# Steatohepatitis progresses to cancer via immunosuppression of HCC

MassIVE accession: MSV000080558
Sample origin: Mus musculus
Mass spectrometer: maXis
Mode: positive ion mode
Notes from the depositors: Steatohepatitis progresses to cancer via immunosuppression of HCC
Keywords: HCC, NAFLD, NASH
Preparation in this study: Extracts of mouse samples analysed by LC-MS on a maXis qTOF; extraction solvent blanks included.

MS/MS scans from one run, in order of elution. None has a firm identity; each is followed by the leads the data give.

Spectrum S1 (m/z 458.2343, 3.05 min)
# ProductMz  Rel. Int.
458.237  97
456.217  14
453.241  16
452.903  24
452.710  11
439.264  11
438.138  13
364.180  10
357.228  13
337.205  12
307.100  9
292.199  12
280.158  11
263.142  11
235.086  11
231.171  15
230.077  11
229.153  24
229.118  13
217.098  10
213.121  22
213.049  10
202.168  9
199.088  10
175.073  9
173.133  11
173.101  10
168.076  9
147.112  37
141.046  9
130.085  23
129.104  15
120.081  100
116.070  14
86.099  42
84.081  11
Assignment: Low-mass fragments fit 173.133 C13H17+, 147.112 C6H15N2O2+, 141.046 C9H5N2+, 120.081 C8H10N+, 116.070 C5H10NO2+, 84.081 C5H10N+.

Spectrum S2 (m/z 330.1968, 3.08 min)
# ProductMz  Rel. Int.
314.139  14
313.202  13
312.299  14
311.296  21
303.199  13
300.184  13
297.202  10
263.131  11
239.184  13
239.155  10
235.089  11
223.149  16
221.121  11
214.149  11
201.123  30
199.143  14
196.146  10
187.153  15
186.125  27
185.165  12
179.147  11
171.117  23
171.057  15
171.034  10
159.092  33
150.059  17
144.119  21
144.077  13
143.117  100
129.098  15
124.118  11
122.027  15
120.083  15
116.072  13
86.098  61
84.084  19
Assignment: Low-mass fragments fit 171.117 C13H15+, 159.092 C10H11N2+.

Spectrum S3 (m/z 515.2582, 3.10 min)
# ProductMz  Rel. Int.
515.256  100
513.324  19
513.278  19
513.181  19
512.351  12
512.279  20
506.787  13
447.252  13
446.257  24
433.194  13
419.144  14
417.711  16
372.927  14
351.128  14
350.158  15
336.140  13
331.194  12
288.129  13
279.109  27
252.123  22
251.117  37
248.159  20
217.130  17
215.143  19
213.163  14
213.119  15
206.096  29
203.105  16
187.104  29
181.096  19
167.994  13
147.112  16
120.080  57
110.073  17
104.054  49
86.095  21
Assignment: Low-mass fragments fit 147.112 C6H15N2O2+, 120.080 C8H10N+.
